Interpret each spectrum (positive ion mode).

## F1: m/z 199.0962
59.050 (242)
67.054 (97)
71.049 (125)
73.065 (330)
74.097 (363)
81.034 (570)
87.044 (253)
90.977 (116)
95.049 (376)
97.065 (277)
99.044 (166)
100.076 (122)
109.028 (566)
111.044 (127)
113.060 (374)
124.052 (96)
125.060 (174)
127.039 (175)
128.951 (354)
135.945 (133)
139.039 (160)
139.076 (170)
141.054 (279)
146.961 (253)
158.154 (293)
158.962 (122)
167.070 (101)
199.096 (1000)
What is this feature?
Ion formula probably C10H15O4+. Estimated probability 0.85. Eluted at 6.8 min.
Assigned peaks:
59.050 C3H7O+
67.054 C5H7+
71.049 C4H7O+
73.065 C4H9O+
81.034 C5H5O+
87.044 C4H7O2+
95.049 C6H7O+
97.065 C6H9O+
99.044 C5H7O2+
109.028 C6H5O2+ loss of C4H10O2
111.044 C6H7O2+ loss of C4H8O2
113.060 C6H9O2+ loss of C4H6O2
124.052 C7H8O2+•
125.060 C7H9O2+ loss of C3H6O2
127.039 C6H7O3+ loss of C4H8O
139.039 C7H7O3+ loss of C3H8O
139.076 C8H11O2+ loss of C2H4O2
141.054 C7H9O3+ loss of C3H6O
167.070 C9H11O3+ loss of CH4O
199.096 C10H15O4+ precursor

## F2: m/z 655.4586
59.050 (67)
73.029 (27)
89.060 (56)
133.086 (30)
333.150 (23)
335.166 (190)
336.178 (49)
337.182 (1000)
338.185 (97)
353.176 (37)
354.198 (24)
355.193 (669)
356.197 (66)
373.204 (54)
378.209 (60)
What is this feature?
Small ions: 89.060 C4H9O2+, 59.050 C3H7O+. Eluted at 6.9 min.

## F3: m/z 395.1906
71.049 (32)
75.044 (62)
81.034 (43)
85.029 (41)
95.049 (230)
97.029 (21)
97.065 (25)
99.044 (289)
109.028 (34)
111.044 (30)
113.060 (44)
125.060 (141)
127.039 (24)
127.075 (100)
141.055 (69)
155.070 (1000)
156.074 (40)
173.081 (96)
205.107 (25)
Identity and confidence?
Ion C17H31O10+, likely [M+H]+ of C17H30O10; structure open. Estimated probability 0.80. Eluted at 6.5 min.
Assigned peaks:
75.044 C3H7O2+
81.034 C5H5O+
85.029 C4H5O2+
95.049 C6H7O+
99.044 C5H7O2+
113.060 C6H9O2+
125.060 C7H9O2+
127.075 C7H11O2+
141.055 C7H9O3+
155.070 C8H11O3+
173.081 C8H13O4+
Possible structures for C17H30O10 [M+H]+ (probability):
COCC1OC(OC2C3COC(O3)C(OC)C2OC)C(OC)C(OC)C1O (in silico) (0.10)
COCC1OC(OC2C3COC(O3)C(O)C2OC)C(OC)C(OC)C1OC (in silico) (0.03)
COCC1OC(OC2C=C(OC)C(O)OC2CO)C(OC)C(OC)C1OC (0.03)
COCC1OC(OC2C3COC(O3)C(OC)C2OC)C(O)C(OC)C1OC (in silico) (0.03)
not listed (0.81)

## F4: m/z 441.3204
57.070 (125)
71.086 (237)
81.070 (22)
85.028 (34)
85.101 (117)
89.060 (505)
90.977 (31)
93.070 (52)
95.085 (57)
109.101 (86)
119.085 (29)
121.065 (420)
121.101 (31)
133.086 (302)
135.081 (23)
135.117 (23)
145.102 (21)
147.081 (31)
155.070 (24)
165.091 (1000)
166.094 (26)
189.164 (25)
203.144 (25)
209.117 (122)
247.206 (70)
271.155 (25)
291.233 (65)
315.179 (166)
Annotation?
[M+H]+ of C25H44O6; a weak lead is CCCCCCCCCc1ccc(OCCOCCOCCOCCOCCO)cc1 or something close to it. Estimated probability 0.52. Eluted at 6.8 min.
Assigned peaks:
57.070 C4H9+
71.086 C5H11+
85.101 C6H13+
93.070 C7H9+
95.085 C7H11+
109.101 C8H13+
121.065 C8H9O+
165.091 C10H13O2+
209.117 C12H17O3+
247.206 C17H27O+
291.233 C19H31O2+
315.179 C16H27O6+
Possible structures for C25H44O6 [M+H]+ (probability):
CCCCCCCCCc1ccc(OCCOCCOCCOCCOCCO)cc1 (0.28)
CCCCCCC(C)(C)c1ccc(OCCOCCOCCOCCOCCO)cc1 (0.14)
not listed (0.58)

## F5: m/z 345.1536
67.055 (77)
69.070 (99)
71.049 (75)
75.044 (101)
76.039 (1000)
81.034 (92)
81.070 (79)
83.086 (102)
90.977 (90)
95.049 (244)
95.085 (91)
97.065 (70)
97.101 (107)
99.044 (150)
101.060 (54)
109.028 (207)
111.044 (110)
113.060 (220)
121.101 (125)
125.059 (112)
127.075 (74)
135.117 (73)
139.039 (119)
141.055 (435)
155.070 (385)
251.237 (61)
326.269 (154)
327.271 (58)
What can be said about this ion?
Ion formula probably C16H25O8+. A better scan would help confirm this. Estimated probability 0.88. Eluted at 6.8 min.
Assigned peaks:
67.055 C5H7+
69.070 C5H9+
71.049 C4H7O+
75.044 C3H7O2+
81.034 C5H5O+
81.070 C6H9+
83.086 C6H11+
95.049 C6H7O+
95.085 C7H11+
97.065 C6H9O+
97.101 C7H13+
99.044 C5H7O2+
101.060 C5H9O2+
109.028 C6H5O2+
111.044 C6H7O2+
113.060 C6H9O2+
121.101 C9H13+
125.059 C7H9O2+
127.075 C7H11O2+
135.117 C10H15+
139.039 C7H7O3+
141.055 C7H9O3+
155.070 C8H11O3+

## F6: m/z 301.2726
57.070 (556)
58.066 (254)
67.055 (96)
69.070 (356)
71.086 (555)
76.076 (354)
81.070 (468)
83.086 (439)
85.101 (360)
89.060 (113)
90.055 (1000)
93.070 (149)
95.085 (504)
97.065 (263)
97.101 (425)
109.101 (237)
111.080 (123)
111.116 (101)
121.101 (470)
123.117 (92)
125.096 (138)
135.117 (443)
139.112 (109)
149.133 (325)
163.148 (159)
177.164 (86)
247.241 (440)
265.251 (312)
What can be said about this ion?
Ion C18H37O3+, likely [M+H]+ of C18H36O3; structure open. Class: Fatty Acyls. Estimated probability 0.95. Eluted at 6.9 min.
Assigned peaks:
57.070 C4H9+
67.055 C5H7+
69.070 C5H9+
71.086 C5H11+
81.070 C6H9+
83.086 C6H11+
85.101 C6H13+
93.070 C7H9+
95.085 C7H11+
97.065 C6H9O+
97.101 C7H13+
109.101 C8H13+
111.080 C7H11O+
111.116 C8H15+
121.101 C9H13+
123.117 C9H15+
125.096 C8H13O+
135.117 C10H15+
139.112 C9H15O+
149.133 C11H17+
163.148 C12H19+
247.241 C18H31+ loss of 3 H2O
265.251 C18H33O+ loss of 2 H2O
Possible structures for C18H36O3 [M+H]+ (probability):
18-hydroxyoctadecanoic acid, O=C(O)CCCCCCCCCCCCCCCCCO (0.13)
10(S)-Hydroxyoctadecanoic acid, CCCCCCCCC(O)CCCCCCCCC(=O)O (0.07)
not listed (0.80)

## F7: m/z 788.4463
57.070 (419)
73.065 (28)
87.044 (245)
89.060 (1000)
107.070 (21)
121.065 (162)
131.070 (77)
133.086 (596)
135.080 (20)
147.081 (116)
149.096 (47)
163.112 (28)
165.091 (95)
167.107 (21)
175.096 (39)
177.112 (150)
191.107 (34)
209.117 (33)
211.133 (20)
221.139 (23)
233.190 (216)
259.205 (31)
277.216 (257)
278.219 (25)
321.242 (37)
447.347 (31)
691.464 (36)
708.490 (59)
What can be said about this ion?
Small ions: 133.086 C6H13O3+, 131.070 C6H11O3+, 121.065 C8H9O+, 89.060 C4H9O2+, 87.044 C4H7O2+, 57.070 C4H9+. Possible markers: 133.086 (polyethylene glycol unit), 89.060 (polyethylene glycol unit). Eluted at 6.0 min.

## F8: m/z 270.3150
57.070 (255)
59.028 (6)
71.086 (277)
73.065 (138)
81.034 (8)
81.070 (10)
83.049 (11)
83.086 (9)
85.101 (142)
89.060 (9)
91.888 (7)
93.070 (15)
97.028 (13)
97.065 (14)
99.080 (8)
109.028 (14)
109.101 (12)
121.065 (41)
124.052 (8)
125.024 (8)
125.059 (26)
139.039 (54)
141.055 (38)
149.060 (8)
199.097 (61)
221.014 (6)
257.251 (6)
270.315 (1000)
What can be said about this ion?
The ion is C18H40N+. Class: Organonitrogen compounds. A better scan would help confirm this. Estimated probability 0.97. Eluted at 6.9 min.
Assigned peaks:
57.070 C4H9+
71.086 C5H11+
85.101 C6H13+
270.315 C18H40N+ precursor

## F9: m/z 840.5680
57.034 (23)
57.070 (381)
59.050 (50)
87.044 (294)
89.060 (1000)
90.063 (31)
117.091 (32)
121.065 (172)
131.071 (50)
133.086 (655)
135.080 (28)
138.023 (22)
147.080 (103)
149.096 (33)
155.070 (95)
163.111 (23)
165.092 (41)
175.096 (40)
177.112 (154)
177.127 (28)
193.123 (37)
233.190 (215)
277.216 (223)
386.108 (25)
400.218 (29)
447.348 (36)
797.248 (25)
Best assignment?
[M+NH4]+ of C42H78O15; a weak lead is Triton X-100.14, CC(C)(C)CC(C)(C)c1ccc(OCCOCCOCCOCCOCCOCCOCCOCCOCCOCCOCCOCCOCCOCCO)cc1 or something close to it. Class: Benzene and substituted derivatives. Estimated probability 0.53. Eluted at 6.8 min.
Assigned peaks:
57.070 C4H9+
59.050 C3H7O+
87.044 C4H7O2+
89.060 C4H9O2+
121.065 C8H9O+
131.071 C6H11O3+
133.086 C6H13O3+
147.080 C10H11O+
155.070 C8H11O3+
165.092 C10H13O2+
177.112 C8H17O4+
233.190 C16H25O+
277.216 C18H29O2+
Possible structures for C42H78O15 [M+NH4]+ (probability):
Triton X-100.14, CC(C)(C)CC(C)(C)c1ccc(OCCOCCOCCOCCOCCOCCOCCOCCOCCOCCOCCOCCOCCOCCO)cc1 (0.44)
CCCCCCCCc1ccc(OCCOCCOCCOCCOCCOCCOCCOCCOCCOCCOCCOCCOCCOCCO)cc1 (0.03)
not listed (0.53)

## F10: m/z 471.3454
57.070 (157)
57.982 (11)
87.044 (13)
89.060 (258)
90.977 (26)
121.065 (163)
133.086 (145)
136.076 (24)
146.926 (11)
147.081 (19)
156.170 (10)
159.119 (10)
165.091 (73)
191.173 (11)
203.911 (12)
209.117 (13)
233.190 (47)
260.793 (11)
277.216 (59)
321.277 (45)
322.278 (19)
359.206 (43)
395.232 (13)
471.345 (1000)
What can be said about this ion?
Small ions: 165.091 C10H13O2+, 136.076 C8H10NO+, 133.086 C6H13O3+, 121.065 C8H9O+, 89.060 C4H9O2+, 57.070 C4H9+. Possible markers: 133.086 (polyethylene glycol unit), 89.060 (polyethylene glycol unit). Eluted at 7.2 min.

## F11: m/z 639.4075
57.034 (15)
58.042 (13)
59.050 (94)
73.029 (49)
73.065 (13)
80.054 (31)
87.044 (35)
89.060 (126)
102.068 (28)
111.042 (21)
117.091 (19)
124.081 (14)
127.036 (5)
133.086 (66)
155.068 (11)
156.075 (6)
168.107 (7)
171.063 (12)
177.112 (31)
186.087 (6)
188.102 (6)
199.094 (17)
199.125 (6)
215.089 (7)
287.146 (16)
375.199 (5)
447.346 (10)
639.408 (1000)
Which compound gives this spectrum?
[M+Na]+ of C33H60O10; best candidate, uncertain: Nonoxynol-9, CCCCCCCCCc1ccc(OCCOCCOCCOCCOCCOCCOCCOCCOCCO)cc1. Estimated probability 0.56. Eluted at 6.7 min.
Assigned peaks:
57.034 C3H5O+
59.050 C3H7O+
73.029 C3H5O2+
73.065 C4H9O+
87.044 C4H7O2+
89.060 C4H9O2+
111.042 C4H8NaO2+
117.091 C6H13O2+
127.036 C4H8NaO3+
133.086 C6H13O3+
155.068 C6H12NaO3+
171.063 C6H12NaO4+
177.112 C8H17O4+
199.094 C8H16NaO4+
215.089 C8H16NaO5+
287.146 C12H24NaO6+
375.199 C16H32NaO8+
639.408 C33H60NaO10+ precursor
Possible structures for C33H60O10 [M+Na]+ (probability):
Nonoxynol-9, CCCCCCCCCc1ccc(OCCOCCOCCOCCOCCOCCOCCOCCOCCO)cc1 (0.56)
not listed (0.44)

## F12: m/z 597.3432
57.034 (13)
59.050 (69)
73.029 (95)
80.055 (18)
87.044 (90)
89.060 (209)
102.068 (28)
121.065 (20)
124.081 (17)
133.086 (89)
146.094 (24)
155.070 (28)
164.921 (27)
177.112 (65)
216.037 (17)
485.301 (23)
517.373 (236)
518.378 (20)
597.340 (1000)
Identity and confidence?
Small ions: 133.086 C6H13O3+, 121.065 C8H9O+, 89.060 C4H9O2+, 87.044 C4H7O2+, 73.029 C3H5O2+, 59.050 C3H7O+, 57.034 C3H5O+. Possible markers: 133.086 (polyethylene glycol unit), 89.060 (polyethylene glycol unit). Eluted at 6.5 min.

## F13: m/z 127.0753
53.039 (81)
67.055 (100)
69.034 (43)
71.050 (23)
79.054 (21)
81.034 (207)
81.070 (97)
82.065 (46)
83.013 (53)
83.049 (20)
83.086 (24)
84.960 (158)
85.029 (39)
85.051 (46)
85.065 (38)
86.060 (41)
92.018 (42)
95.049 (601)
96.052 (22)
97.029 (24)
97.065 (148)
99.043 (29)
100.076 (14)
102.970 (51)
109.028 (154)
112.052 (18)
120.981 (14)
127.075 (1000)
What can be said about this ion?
Ion C7H11O2+, likely [M+H]+ of C7H10O2; structure open. Estimated probability 0.72. Eluted at 6.8 min.
Assigned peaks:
53.039 C4H5+ loss of C3H6O2
67.055 C5H7+ loss of C2H4O2
69.034 C4H5O+ loss of C3H6O
81.034 C5H5O+ loss of C2H6O
81.070 C6H9+ loss of CH2O2
83.013 C4H3O2+ loss of C3H8
83.086 C6H11+ loss of CO2
85.029 C4H5O2+ loss of C3H6
85.065 C5H9O+ loss of C2H2O
95.049 C6H7O+ loss of CH4O
97.065 C6H9O+ loss of CH2O
99.043 C5H7O2+ loss of C2H4
127.075 C7H11O2+ precursor

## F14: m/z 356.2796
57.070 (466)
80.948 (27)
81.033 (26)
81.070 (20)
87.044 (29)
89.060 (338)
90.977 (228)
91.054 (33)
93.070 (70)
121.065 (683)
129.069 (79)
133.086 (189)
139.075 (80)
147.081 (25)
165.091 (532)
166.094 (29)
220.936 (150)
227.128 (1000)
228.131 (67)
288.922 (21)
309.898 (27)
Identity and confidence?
[M+NH4]+ of C20H34O4; a weak lead is CC(C)(C)CC(C)(C)c1ccc(OCCOCCOCCO)cc1 or something close to it. Class: Benzene and substituted derivatives. Estimated probability 0.52. Eluted at 6.8 min.
Assigned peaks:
57.070 C4H9+
93.070 C7H9+
121.065 C8H9O+
129.069 C10H9+
139.075 C8H11O2+
165.091 C10H13O2+
227.128 C12H19O4+
Possible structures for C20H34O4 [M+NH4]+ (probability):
CC(C)(C)CC(C)(C)c1ccc(OCCOCCOCCO)cc1 (0.44)
not listed (0.56)

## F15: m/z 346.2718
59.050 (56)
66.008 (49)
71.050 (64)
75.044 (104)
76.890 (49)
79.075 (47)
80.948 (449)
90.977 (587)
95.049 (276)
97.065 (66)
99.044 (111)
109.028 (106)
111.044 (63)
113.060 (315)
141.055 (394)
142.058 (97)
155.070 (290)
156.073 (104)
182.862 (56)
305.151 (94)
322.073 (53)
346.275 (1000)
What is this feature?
Small ions: 141.055 C7H9O3+, 113.060 C6H9O2+, 109.028 C6H5O2+, 99.044 C5H7O2+, 97.065 C6H9O+, 95.049 C6H7O+, 75.044 C3H7O2+, 71.050 C4H7O+, 59.050 C3H7O+. Eluted at 6.9 min.

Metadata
Species: Homo sapiens
Instrument: Q Exactive
Treatment: stored in buffer
Material: stool
Method: C18 RP UHPLC positive, Q Exactive
Dataset: Neurogerm Core buffer-stored samples.
Tags: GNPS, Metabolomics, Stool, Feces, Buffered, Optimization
